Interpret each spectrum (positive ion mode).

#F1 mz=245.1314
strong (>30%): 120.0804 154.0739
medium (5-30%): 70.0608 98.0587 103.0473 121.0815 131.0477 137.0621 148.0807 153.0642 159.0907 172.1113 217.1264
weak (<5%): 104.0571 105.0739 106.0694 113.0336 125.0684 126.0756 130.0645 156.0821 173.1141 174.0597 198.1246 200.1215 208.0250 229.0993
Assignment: [M+H]+ of C14H16N2O2; a weak lead is cyclo(L-Phe-D-Pro), O=C1NC(Cc2ccccc2)C(=O)N2CCCC12 or something close to it. Elutes at 2.5 min.
Chance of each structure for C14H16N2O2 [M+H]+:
- cyclo(L-Phe-D-Pro), O=C1NC(Cc2ccccc2)C(=O)N2CCCC12 (0.56)
- none of these (0.44)

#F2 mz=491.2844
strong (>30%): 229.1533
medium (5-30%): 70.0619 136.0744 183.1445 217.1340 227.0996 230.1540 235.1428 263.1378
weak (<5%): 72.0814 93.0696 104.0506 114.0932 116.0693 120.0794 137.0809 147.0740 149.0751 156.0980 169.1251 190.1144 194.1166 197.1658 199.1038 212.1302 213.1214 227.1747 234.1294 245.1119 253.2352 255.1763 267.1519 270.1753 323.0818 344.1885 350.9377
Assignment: Main product ions: 229.1533 C11H21N2O3+, 217.1340 C13H17N2O+. C25H39N4O6+; most likely C25H38N4O6 as [M+H]+. No structure assigned. Elutes at 2.6 min.
Chance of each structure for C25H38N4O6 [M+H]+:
- tyrosyl-l-valyl-l-prolyl-l-leucine, CC(C)CC(NC(=O)C1CCCN1C(=O)C(NC(=O)C(N)Cc1ccc(O)cc1)C(C)C)C(=O)O (0.16)
- CCC(C)C(NC(=O)C1CCCN1C(=O)C(NC(=O)C(N)Cc1ccc(O)cc1)C(C)C)C(=O)O (in silico) (0.04)
- none of these (0.80)

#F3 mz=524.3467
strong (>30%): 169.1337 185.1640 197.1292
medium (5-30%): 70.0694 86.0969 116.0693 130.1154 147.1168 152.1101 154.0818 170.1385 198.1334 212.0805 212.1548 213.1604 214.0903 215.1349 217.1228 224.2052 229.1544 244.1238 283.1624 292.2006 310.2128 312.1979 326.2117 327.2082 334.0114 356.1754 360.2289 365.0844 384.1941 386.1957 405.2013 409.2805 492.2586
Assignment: [M+H]+ of C26H45N5O6; a weak lead is CC(C)CC(NC(=O)C(N)C(C)C)C(=O)N1CCCC1C(=O)NC(C(=O)N1CCCC1C(=O)O)C(C)C or something close to it. This scan alone may not settle the call. Elutes at 2.6 min.
Chance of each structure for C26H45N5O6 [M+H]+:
- CC(C)CC(NC(=O)C(N)C(C)C)C(=O)N1CCCC1C(=O)NC(C(=O)N1CCCC1C(=O)O)C(C)C (0.54)
- CCC(C)C(NC(=O)C(N)C(C)C)C(=O)N1CCCC1C(=O)NC(C(=O)N1CCCC1C(=O)O)C(C)C (in silico) (0.03)
- none of these (0.43)

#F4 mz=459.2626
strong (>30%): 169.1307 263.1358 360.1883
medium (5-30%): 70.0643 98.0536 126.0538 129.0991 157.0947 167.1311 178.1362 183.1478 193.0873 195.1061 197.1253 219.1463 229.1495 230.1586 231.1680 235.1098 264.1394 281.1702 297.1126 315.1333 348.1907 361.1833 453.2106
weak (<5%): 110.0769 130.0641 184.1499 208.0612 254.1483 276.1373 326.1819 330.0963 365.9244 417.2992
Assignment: C24H35N4O5+; most likely C24H34N4O5 as [M+H]+. No structure assigned. This scan alone may not settle the call. Elutes at 2.6 min.
Chance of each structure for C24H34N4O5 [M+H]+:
- CC(C)C(N)C(=O)N1CCCC1C(=O)N1CCCC1C(=O)NC(Cc1ccccc1)C(=O)O (in silico) (0.09)
- CC(C)C(NC(=O)C1CCCN1)C(=O)N1CCCC1C(=O)NC(Cc1ccccc1)C(=O)O (in silico) (0.04)
- CC(C)C(N)C(=O)N1CCCC1C(=O)NC(Cc1ccccc1)C(=O)N1CCCC1C(=O)O (in silico) (0.03)
- none of these (0.84)

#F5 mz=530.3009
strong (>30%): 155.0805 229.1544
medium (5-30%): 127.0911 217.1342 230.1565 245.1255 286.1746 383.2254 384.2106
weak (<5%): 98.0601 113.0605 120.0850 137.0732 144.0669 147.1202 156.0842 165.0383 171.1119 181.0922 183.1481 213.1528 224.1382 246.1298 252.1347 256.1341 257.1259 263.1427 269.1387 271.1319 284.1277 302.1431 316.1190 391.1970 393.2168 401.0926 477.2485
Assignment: [M+H]+ of C27H39N5O6; a weak lead is CCC(C)C(NC(=O)C1CCCN1C(=O)CNC(=O)C1CCCN1C(=O)C(N)Cc1ccccc1)C(=O)O or something close to it. Elutes at 2.6 min.
Chance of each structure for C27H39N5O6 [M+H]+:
- CCC(C)C(NC(=O)C1CCCN1C(=O)CNC(=O)C1CCCN1C(=O)C(N)Cc1ccccc1)C(=O)O (0.36)
- CC(C)CC(NC(=O)C1CCCN1C(=O)CNC(=O)C1CCCN1C(=O)C(N)Cc1ccccc1)C(=O)O (in silico) (0.08)
- CCC(C)C(NC(=O)C1CCCN1C(=O)C(Cc1ccccc1)NC(=O)C1CCCN1C(=O)CN)C(=O)O (0.04)
- none of these (0.52)

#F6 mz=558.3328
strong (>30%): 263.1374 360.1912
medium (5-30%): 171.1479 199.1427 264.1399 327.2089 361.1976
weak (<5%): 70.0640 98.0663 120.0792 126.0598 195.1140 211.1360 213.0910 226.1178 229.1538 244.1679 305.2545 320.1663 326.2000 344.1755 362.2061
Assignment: Likely CC(C)C(N)C(=O)NC(C(=O)N1CCCC1C(=O)N1CCCC1C(=O)NC(Cc1ccccc1)C(=O)O)C(C)C or a close isomer (C29H43N5O6, [M+H]+). Class: Polypeptides. Elutes at 2.7 min.
Chance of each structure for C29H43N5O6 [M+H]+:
- CC(C)C(N)C(=O)NC(C(=O)N1CCCC1C(=O)N1CCCC1C(=O)NC(Cc1ccccc1)C(=O)O)C(C)C (0.76)
- none of these (0.24)

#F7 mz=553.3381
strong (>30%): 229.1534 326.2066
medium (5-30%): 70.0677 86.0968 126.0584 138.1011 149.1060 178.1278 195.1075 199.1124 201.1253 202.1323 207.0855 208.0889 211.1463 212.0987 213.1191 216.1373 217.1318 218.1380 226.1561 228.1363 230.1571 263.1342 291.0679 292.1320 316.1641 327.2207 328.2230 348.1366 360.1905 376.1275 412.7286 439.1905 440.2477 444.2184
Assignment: [M+H]+ of C26H44N6O7; a weak lead is CCC(C)C(NC(=O)C(N)CC(N)=O)C(=O)N1CCCC1C(=O)N1CCCC1C(=O)NC(CC(C)C)C(=O)O or something close to it. This scan alone may not settle the call. Elutes at 2.7 min.
Chance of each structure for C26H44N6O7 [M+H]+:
- CCC(C)C(NC(=O)C(N)CC(N)=O)C(=O)N1CCCC1C(=O)N1CCCC1C(=O)NC(CC(C)C)C(=O)O (0.28)
- CCC(C)C(NC(=O)C1CCCN1C(=O)C1CCCN1C(=O)C(NC(=O)C(N)CC(N)=O)C(C)CC)C(=O)O (in silico) (0.08)
- none of these (0.64)

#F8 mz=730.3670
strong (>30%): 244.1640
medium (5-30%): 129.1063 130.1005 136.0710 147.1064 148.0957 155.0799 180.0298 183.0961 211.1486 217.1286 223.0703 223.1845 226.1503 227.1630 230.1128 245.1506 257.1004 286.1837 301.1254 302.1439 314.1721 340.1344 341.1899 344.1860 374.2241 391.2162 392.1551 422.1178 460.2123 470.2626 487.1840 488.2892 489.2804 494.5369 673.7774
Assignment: C35H52N7O8S+; most likely C35H51N7O8S as [M+H]+. No structure assigned. This scan alone may not settle the call. Elutes at 2.7 min.
Chance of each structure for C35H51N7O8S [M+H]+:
- CSCCC(NC(=O)C1CCC(=O)N1)C(=O)N1CCCC1C(=O)NC(Cc1ccccc1)C(=O)N1CCCC1C(=O)NC(CCCCN)C(=O)O (in silico) (0.20)
- none of these (0.80)

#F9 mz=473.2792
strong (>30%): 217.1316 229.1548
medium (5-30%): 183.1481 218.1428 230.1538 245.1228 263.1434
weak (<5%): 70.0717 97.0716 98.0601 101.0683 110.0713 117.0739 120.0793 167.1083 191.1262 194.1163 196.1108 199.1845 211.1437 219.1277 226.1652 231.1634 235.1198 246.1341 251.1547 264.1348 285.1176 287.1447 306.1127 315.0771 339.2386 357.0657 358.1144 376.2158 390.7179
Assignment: C25H37N4O5+; most likely C25H36N4O5 as [M+H]+. No structure assigned. This scan alone may not settle the call. Elutes at 2.8 min.
Chance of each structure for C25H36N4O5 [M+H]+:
- CCC(C)C(NC(=O)C1CCCN1C(=O)C(Cc1ccccc1)NC(=O)C1CCCN1)C(=O)O (in silico) (0.17)
- CC(C)CC(NC(=O)C1CCCN1C(=O)C(Cc1ccccc1)NC(=O)C1CCCN1)C(=O)O (in silico) (0.03)
- none of these (0.80)

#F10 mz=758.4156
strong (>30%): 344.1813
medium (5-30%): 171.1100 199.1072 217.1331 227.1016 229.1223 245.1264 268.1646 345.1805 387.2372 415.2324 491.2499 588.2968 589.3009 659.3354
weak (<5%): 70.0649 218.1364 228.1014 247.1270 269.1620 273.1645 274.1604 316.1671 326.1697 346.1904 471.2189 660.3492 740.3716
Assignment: C37H56N7O10+; most likely C37H55N7O10 as [M+H]+. No structure assigned. Elutes at 2.8 min.
Chance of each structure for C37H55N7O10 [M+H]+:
- CC(NC(=O)C(N)C(C)C)C(=O)N1CCCC1C(=O)NC(Cc1ccccc1)C(=O)N1CCCC1C(=O)NC(CCC(=O)O)C(=O)NC(C(=O)O)C(C)C (in silico) (0.22)
- none of these (0.78)

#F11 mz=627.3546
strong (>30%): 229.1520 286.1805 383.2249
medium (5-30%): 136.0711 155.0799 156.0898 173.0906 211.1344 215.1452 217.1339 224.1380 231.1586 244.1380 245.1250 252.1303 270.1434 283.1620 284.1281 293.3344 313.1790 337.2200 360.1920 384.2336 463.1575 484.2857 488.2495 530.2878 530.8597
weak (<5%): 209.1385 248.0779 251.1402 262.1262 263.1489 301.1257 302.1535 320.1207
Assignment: Assigned ions: 286.1805 C18H24NO2+, 229.1520 C11H21N2O3+. Ion formula probably C32H47N6O7+. Elutes at 2.9 min.
Chance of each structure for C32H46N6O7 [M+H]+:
- Isoleucine, L-prolyl-phenylalanyl-prolylglycyl-prolyl-, CCC(C)C(NC(=O)C1CCCN1C(=O)CNC(=O)C1CCCN1C(=O)C(Cc1ccccc1)NC(=O)C1CCCN1)C(=O)O (0.39)
- none of these (0.61)

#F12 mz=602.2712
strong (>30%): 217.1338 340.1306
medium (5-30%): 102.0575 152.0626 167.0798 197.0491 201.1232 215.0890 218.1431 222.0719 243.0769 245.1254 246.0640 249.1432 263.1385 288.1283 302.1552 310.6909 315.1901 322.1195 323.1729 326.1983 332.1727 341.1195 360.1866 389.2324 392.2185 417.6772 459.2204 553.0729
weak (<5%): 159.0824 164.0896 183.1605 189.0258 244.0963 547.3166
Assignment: C29H40N5O7S+; most likely C29H39N5O7S as [M+H]+. No structure assigned. This scan alone may not settle the call. Elutes at 3.0 min.
Chance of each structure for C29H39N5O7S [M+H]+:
- CSCCC(NC(=O)C1CCC(=O)N1)C(=O)N1CCCC1C(=O)NC(Cc1ccccc1)C(=O)N1CCCC1C(=O)O (in silico) (0.18)
- none of these (0.82)

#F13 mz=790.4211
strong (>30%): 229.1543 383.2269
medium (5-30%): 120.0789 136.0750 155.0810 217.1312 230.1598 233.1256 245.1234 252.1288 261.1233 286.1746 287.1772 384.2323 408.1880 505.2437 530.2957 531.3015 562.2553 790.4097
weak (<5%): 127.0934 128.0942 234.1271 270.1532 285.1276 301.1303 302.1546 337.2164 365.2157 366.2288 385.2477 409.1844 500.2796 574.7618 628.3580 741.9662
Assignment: Main product ions: 233.1256 C8H17N4O4+, 229.1543 C11H21N2O3+. Likely CCC(C)C(NC(=O)C1CCCN1C(=O)CNC(=O)C1CCCN1C(=O)C(Cc1ccccc1)NC(=O)C1CCCN1C(=O)C(N)Cc1ccc(O)cc1)C(=O)O or a close isomer (C41H55N7O9, [M+H]+). Elutes at 3.0 min.
Chance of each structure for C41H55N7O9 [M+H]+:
- CCC(C)C(NC(=O)C1CCCN1C(=O)CNC(=O)C1CCCN1C(=O)C(Cc1ccccc1)NC(=O)C1CCCN1C(=O)C(N)Cc1ccc(O)cc1)C(=O)O (0.70)
- none of these (0.30)

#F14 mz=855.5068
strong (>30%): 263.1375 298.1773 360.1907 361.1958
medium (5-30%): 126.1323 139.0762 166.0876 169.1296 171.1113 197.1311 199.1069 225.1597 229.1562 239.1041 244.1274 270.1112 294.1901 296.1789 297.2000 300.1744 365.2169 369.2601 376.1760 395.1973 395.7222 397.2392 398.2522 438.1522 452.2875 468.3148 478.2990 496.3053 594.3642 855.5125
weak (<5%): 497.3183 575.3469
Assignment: Ion formula probably C43H67N8O10+. This scan alone may not settle the call. Elutes at 3.1 min.
Chance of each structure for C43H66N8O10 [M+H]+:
- CC(C)C(NC(=O)C(NC(=O)C1CCCN1C(=O)C(N)C(C)O)C(C)C)C(=O)NC(C(=O)N1CCCC1C(=O)N1CCCC1C(=O)NC(Cc1ccccc1)C(=O)O)C(C)C (0.10)
- none of these (0.90)

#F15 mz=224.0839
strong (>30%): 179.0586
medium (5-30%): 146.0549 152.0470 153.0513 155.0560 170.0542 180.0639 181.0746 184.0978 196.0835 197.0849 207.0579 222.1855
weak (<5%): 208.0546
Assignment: C13H10N3O+; most likely C13H9N3O as [M+H]+. No structure assigned. This scan alone may not settle the call. Elutes at 3.1 min.
Chance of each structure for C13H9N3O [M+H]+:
- phenazine-1-carboxamide, NC(=O)c1cccc2nc3ccccc3nc12 (0.14)
- none of these (0.86)

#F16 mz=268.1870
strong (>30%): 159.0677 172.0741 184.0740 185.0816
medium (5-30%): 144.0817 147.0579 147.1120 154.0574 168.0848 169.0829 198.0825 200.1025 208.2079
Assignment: Reads as calcium adduct ion (CaC13H28N2O+). This scan alone may not settle the call. Elutes at 3.8 min.

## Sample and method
Organism: Pseudomonas aeruginosa
Acquired on: microTOF LC
Preparation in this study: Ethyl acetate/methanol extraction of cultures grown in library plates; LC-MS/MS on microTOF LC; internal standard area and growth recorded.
Strain: PA14
Extract: ethyl acetate/methanol
Genotype: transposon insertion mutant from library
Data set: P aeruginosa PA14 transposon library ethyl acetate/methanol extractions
Tags: proteomics
MassIVE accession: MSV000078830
